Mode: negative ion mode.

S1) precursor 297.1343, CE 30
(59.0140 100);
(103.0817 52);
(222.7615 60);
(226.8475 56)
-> Tentative composition C15H21O6-. A better scan would help confirm this. The spectrum may be mixed. Eluted at 10.2 min.

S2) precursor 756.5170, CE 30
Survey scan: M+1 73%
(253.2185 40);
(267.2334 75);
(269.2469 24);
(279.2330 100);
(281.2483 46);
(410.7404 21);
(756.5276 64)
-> A weak lead: PE 36:3;O, C41H76NO9P, [M-H]-. (p = 0.59). Eluted at 10.2 min.
Fragment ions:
  267.2334 C17H31O2-
  279.2330 C18H31O2-
  281.2483 C18H33O2-

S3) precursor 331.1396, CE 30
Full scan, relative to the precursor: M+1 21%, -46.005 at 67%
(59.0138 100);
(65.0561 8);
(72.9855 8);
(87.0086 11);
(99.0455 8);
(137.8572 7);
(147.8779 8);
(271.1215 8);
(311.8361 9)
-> Composition C15H23O8-; not identified further. A better scan would help confirm this. (p = 0.97). Eluted at 10.2 min.
Fragment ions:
  59.0138 C2H3O2-
  87.0086 C3H3O3-
  99.0455 C5H7O2-

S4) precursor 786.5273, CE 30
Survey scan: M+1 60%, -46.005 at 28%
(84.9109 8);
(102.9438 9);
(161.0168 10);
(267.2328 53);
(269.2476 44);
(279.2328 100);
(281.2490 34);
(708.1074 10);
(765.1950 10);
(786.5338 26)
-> Tentative composition C42H77NO10P-. (p = 0.61). Eluted at 10.2 min.
Fragment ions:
  267.2328 C17H31O2-
  269.2476 C17H33O2-
  279.2328 C18H31O2-
  281.2490 C18H33O2-
  786.5338 C42H77NO10P- precursor

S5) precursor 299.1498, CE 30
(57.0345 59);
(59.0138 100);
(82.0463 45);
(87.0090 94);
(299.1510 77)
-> Tentative composition C15H23O6-. (p = 0.83) The spectrum may be mixed. Eluted at 10.2 min.
Fragment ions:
  57.0345 C3H5O-
  59.0138 C2H3O2-
  87.0090 C3H3O3-
  299.1510 C15H23O6- precursor

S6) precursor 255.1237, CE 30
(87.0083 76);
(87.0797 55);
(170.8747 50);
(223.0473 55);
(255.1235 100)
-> Tentative composition C13H19O5-. A better scan would help confirm this. The spectrum may be mixed. Eluted at 10.2 min.

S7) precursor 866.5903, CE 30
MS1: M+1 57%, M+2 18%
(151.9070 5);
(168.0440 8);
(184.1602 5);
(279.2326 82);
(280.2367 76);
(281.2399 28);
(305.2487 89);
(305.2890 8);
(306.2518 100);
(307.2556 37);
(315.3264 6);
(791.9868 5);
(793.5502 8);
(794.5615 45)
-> Tentative composition C48H85NO10P-. (p = 0.82). Eluted at 10.2 min.
Fragment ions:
  168.0440 C4H11NO4P-
  279.2326 C18H31O2-
  305.2487 C20H33O2-
  315.3264 C20H43O2-

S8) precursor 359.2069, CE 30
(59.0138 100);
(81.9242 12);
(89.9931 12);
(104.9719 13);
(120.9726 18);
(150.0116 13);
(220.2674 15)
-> Tentative composition C18H31O7-. (p = 0.65) The spectrum may be mixed. Eluted at 10.2 min.
Fragment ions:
  59.0138 C2H3O2-

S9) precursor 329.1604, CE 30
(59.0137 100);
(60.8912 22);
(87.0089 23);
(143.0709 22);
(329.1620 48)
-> Composition C16H25O7-; not identified further. A better scan would help confirm this. (p = 0.92) The spectrum may be mixed. Eluted at 10.2 min.
Fragment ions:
  59.0137 C2H3O2-
  87.0089 C3H3O3-
  143.0709 C7H11O3-
  329.1620 C16H25O7- precursor

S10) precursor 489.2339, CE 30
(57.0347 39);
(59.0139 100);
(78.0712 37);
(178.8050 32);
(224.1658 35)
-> Tentative composition C23H37O11-. A better scan would help confirm this. (p = 0.76) The spectrum may be mixed. Eluted at 10.2 min.
Fragment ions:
  57.0347 C3H5O-
  59.0139 C2H3O2-

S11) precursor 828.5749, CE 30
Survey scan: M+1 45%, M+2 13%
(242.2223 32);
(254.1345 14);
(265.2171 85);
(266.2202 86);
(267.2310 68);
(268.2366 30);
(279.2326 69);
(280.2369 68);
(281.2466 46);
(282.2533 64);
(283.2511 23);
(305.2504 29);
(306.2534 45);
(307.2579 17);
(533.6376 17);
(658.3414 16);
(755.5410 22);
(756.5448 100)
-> Tentative composition C45H83NO10P-. Eluted at 10.2 min.

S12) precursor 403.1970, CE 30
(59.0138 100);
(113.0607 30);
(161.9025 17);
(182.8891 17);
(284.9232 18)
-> Composition C19H31O9-; not identified further. A better scan would help confirm this. (p = 0.97) The spectrum may be mixed. Eluted at 10.2 min.
Fragment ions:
  59.0138 C2H3O2-
  113.0607 C6H9O2-

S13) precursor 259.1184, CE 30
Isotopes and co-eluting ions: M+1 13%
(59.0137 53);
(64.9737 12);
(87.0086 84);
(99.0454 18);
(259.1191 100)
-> Likely formula C11H18O4 ([M+HCOO]-, ion C12H19O6-). (p = 0.80). Eluted at 10.2 min.
Fragment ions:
  59.0137 C2H3O2-
  87.0086 C3H3O3-
  99.0454 C5H7O2-
  259.1191 C12H19O6- precursor

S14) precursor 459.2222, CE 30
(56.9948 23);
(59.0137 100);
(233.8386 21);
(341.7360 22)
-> Tentative composition C22H35O10-. A better scan would help confirm this. (p = 0.78) The spectrum may be mixed. Eluted at 10.2 min.
Fragment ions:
  59.0137 C2H3O2-

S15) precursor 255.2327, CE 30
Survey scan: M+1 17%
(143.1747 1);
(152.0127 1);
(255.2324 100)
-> Tentative composition C16H31O2-. A better scan would help confirm this. Eluted at 10.2 min.

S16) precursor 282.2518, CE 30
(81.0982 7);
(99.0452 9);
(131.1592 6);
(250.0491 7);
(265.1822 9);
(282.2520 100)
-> Tentative composition C18H33O2-. The selected precursor is its M+1 isotope peak. Eluted at 10.2 min.

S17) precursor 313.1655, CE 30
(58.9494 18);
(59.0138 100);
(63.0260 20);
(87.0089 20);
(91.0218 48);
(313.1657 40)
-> Tentative composition C16H25O6-. A better scan would help confirm this. (p = 0.88) The spectrum may be mixed. Eluted at 10.2 min.
Fragment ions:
  59.0138 C2H3O2-
  87.0089 C3H3O3-
  313.1657 C16H25O6- precursor

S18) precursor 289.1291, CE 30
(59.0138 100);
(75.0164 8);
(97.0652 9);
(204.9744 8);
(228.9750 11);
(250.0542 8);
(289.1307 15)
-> Tentative composition C13H21O7-. A better scan would help confirm this. (p = 0.89) The spectrum may be mixed. Eluted at 10.2 min.
Fragment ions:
  59.0138 C2H3O2-
  97.0652 C6H9O-
  289.1307 C13H21O7- precursor

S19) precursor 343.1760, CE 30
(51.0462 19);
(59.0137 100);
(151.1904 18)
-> Tentative composition C17H27O7-. (p = 0.87) The spectrum may be mixed. Eluted at 10.2 min.
Fragment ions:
  59.0137 C2H3O2-

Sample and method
Organism or sample type: Caenorhabditis elegans
Instrument: Thermo Orbitrap ID-X Tribrid
Run details: method: negative mode lipidomics, C18; genotype: wild type; medium: NGM plates with OP50, 51 mM NaCl; material: whole worms (day 1 adults); time: day 1 adult; chromatography: Reversed phase; Thermo Accucore Vanquish C18+ UHPLC (100 x 2.1mm, 1.5um)
Study: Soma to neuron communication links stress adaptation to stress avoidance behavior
